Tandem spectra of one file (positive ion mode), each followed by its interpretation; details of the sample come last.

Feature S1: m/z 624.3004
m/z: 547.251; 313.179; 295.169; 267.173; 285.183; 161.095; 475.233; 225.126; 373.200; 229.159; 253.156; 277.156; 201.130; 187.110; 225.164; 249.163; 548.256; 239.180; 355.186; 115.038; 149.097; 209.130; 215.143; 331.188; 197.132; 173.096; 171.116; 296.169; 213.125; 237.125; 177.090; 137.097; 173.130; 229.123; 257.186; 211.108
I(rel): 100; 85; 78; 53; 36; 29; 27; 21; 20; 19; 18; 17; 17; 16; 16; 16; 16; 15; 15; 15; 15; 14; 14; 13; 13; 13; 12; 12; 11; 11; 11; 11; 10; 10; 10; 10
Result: Likely formula C31H42O12 ([M+NH4]+, ion C31H46NO12+). Likely class: Prenol lipids. Estimated probability 0.90. RT = 317 s.
Fragment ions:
- 115.038 C5H7O3+
- 137.097 C9H13O+
- 149.097 C10H13O+
- 161.095 C11H13O+
- 171.116 C13H15+
- 173.096 C12H13O+
- 173.130 C13H17+
- 177.090 C11H13O2+
- 187.110 C13H15O+
- 197.132 C15H17+
- 209.130 C16H17+
- 213.125 C15H17O+
- 215.143 C15H19O+
- 225.126 C16H17O+
- 225.164 C17H21+
- 229.123 C15H17O2+
- 229.159 C16H21O+
- 237.125 C17H17O+
- 239.180 C18H23+
- 249.163 C19H21+
- 253.156 C18H21O+
- 267.173 C19H23O+
- 277.156 C20H21O+
- 285.183 C19H25O2+
- 295.169 C20H23O2+
- 296.169 C12H26NO7+
- 313.179 C20H25O3+
- 331.188 C20H27O4+
- 355.186 C22H27O4+
- 373.200 C22H29O5+
- 475.233 C26H35O8+
- 547.251 C29H39O10+ (C2H7NO2 lost)

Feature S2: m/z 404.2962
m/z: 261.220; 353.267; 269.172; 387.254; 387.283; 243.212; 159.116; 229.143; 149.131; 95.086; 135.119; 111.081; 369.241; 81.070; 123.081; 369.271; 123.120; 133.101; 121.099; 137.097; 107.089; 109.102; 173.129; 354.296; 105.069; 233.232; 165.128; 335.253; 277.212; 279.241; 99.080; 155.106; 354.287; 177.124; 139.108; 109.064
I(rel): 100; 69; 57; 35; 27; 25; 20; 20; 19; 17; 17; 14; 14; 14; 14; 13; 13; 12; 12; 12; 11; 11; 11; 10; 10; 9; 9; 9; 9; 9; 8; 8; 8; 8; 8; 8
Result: Likely formula C21H38O6 ([M+NH4]+, ion C21H42NO6+). A better scan would help confirm this. Estimated probability 0.78. RT = 317 s.
Fragment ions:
- 81.070 C6H9+
- 95.086 C7H11+
- 99.080 C6H11O+
- 105.069 C8H9+
- 109.064 C7H9O+
- 109.102 C8H13+
- 111.081 C7H11O+
- 123.081 C8H11O+
- 133.101 C10H13+
- 137.097 C9H13O+
- 155.106 C9H15O2+
- 159.116 C12H15+
- 165.128 C11H17O+
- 229.143 C12H21O4+
- 243.212 C18H27+
- 261.220 C18H29O+
- 277.212 C18H29O2+

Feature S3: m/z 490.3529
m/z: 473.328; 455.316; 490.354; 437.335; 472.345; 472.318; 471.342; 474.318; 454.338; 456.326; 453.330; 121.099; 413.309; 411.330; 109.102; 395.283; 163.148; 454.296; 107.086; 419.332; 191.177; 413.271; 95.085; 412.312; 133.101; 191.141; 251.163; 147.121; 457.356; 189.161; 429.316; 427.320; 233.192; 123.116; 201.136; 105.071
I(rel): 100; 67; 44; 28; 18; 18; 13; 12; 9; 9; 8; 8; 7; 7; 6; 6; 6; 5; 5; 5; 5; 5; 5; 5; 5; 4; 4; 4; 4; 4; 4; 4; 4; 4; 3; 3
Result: Likely formula C29H44O5 ([M+NH4]+, ion C29H48NO5+). Estimated probability 0.83. RT = 319 s.
Fragment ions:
- 95.085 C7H11+
- 107.086 C8H11+
- 109.102 C8H13+
- 133.101 C10H13+
- 191.141 C13H19O+
- 411.330 C28H43O2+ (CH5NO3 lost)
- 413.271 C26H37O4+ (C3H11NO lost)
- 455.316 C29H43O4+ (H2O + NH3 lost)
- 472.345 C29H46NO4+ (H2O lost)
- 473.328 C29H45O5+ (NH3 lost)
- 474.318 C28H44NO5+ (CH4 lost)
- 490.354 C29H48NO5+ (precursor)

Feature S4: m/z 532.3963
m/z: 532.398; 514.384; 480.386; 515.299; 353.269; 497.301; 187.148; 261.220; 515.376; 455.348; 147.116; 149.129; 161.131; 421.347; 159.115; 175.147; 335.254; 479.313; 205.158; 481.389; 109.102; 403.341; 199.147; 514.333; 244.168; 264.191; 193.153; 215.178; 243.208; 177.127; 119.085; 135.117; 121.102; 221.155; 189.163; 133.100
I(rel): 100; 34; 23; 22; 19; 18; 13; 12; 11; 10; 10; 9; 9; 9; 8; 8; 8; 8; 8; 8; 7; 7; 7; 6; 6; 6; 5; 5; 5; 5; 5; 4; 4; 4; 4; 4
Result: Ion formula probably C32H54NO5+. A better scan would help confirm this. Estimated probability 0.76. RT = 323 s.
Fragment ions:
- 109.102 C8H13+
- 119.085 C9H11+
- 133.100 C10H13+
- 147.116 C11H15+
- 159.115 C12H15+
- 175.147 C13H19+
- 177.127 C12H17O+
- 187.148 C14H19+
- 199.147 C15H19+
- 205.158 C14H21O+
- 215.178 C16H23+
- 221.155 C14H21O2+
- 243.208 C18H27+
- 244.168 C16H22NO+
- 261.220 C18H29O+
- 335.254 C21H35O3+
- 353.269 C21H37O4+
- 403.341 C23H47O5+
- 421.347 C30H45O+
- 455.348 C30H47O3+ (C2H7NO2 lost)
- 514.384 C32H52NO4+ (H2O lost)
- 515.376 C32H51O5+ (NH3 lost)
- 532.398 C32H54NO5+ (precursor)

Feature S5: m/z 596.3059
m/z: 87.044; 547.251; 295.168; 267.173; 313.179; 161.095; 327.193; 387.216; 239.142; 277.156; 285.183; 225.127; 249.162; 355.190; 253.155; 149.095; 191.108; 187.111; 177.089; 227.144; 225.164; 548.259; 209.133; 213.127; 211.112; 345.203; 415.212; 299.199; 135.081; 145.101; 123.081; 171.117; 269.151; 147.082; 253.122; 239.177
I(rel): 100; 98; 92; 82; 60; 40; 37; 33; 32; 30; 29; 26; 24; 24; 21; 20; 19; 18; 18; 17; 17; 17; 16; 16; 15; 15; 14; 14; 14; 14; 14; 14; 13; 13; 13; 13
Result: Likely formula C30H42O11 ([M+NH4]+, ion C30H46NO11+). Estimated probability 0.70. RT = 326 s.
Fragment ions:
- 87.044 C4H7O2+
- 123.081 C8H11O+
- 135.081 C9H11O+
- 145.101 C11H13+
- 147.082 C10H11O+
- 149.095 C10H13O+
- 161.095 C11H13O+
- 171.117 C13H15+
- 177.089 C11H13O2+
- 187.111 C13H15O+
- 191.108 C12H15O2+
- 209.133 C16H17+
- 211.112 C15H15O+
- 213.127 C15H17O+
- 225.127 C16H17O+
- 225.164 C17H21+
- 227.144 C16H19O+
- 239.142 C17H19O+
- 239.177 C18H23+
- 249.162 C19H21+
- 253.122 C17H17O2+
- 253.155 C18H21O+
- 267.173 C19H23O+
- 269.151 C18H21O2+
- 277.156 C20H21O+
- 285.183 C19H25O2+
- 295.168 C20H23O2+
- 299.199 C20H27O2+
- 313.179 C20H25O3+
- 327.193 C21H27O3+
- 345.203 C21H29O4+
- 355.190 C22H27O4+
- 387.216 C23H31O5+
- 547.251 C29H39O10+ (CH7NO lost)

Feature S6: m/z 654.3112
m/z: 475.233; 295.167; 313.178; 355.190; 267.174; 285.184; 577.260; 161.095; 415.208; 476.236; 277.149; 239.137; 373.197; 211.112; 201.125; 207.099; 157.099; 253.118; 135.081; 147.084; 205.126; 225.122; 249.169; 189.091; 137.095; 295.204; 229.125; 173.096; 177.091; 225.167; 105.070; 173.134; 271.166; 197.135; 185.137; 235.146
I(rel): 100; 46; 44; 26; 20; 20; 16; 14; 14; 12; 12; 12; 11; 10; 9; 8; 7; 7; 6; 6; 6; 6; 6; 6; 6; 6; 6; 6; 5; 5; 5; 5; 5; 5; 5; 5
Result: Ion formula probably C32H48NO13+. Estimated probability 0.56. RT = 326 s.
Fragment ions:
- 105.070 C8H9+
- 135.081 C9H11O+
- 137.095 C9H13O+
- 161.095 C11H13O+
- 173.096 C12H13O+
- 177.091 C11H13O2+
- 189.091 C12H13O2+
- 201.125 C14H17O+
- 207.099 C12H15O3+
- 211.112 C15H15O+
- 235.146 C18H19+
- 249.169 C12H25O5+
- 267.174 C19H23O+
- 271.166 C18H23O2+
- 285.184 C19H25O2+
- 295.167 C20H23O2+
- 295.204 C21H27O+
- 313.178 C20H25O3+
- 355.190 C22H27O4+
- 373.197 C22H29O5+
- 415.208 C24H31O6+
- 577.260 C30H41O11+ (C2H7NO2 lost)

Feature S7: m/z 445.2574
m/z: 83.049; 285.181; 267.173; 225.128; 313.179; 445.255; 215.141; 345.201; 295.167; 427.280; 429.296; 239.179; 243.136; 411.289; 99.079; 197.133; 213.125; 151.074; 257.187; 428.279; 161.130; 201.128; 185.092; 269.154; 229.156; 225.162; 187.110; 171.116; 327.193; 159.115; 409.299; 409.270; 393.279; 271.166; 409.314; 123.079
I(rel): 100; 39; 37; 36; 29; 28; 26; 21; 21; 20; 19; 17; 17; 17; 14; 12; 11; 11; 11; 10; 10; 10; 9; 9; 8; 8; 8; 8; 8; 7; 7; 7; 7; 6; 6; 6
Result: Ion formula probably C26H37O6+. Estimated probability 0.72. RT = 327 s.
Fragment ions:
- 83.049 C5H7O+
- 99.079 C6H11O+
- 123.079 C8H11O+
- 151.074 C9H11O2+
- 159.115 C12H15+
- 171.116 C13H15+
- 187.110 C13H15O+
- 197.133 C15H17+
- 201.128 C14H17O+
- 213.125 C15H17O+
- 215.141 C15H19O+
- 225.128 C16H17O+
- 225.162 C17H21+
- 229.156 C16H21O+
- 239.179 C18H23+
- 243.136 C16H19O2+
- 257.187 C18H25O+
- 267.173 C19H23O+
- 269.154 C18H21O2+
- 271.166 C18H23O2+
- 295.167 C20H23O2+
- 313.179 C20H25O3+
- 327.193 C21H27O3+
- 445.255 C26H37O6+ (precursor)

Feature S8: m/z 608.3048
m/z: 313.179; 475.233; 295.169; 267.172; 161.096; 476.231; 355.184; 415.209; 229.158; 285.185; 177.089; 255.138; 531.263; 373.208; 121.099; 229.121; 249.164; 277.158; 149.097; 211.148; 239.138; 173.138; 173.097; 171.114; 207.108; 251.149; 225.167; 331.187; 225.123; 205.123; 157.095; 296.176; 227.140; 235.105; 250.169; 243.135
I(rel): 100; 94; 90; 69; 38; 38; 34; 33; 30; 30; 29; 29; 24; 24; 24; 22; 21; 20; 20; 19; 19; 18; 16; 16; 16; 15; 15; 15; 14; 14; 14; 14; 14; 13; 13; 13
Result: Ion formula probably C31H46NO11+. Estimated probability 0.53. RT = 329 s.
Fragment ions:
- 149.097 C10H13O+
- 161.096 C11H13O+
- 173.097 C12H13O+
- 177.089 C11H13O2+
- 205.123 C13H17O2+
- 211.148 C16H19+
- 229.121 C15H17O2+
- 229.158 C16H21O+
- 243.135 C16H19O2+
- 249.164 C19H21+
- 251.149 C11H23O6+
- 255.138 C17H19O2+
- 267.172 C19H23O+
- 277.158 C20H21O+
- 285.185 C19H25O2+
- 295.169 C20H23O2+
- 313.179 C20H25O3+
- 331.187 C20H27O4+
- 373.208 C15H33O10+
- 415.209 C24H31O6+
- 475.233 C26H35O8+
- 476.231 C25H34NO8+
- 531.263 C29H39O9+ (C2H7NO2 lost)

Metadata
Source given for the study: eudicotyledons
MS platform: Maxis II q-TOF
Preparation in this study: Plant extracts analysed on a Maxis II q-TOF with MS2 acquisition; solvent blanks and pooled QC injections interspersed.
Dataset: Various plant parts
Accession: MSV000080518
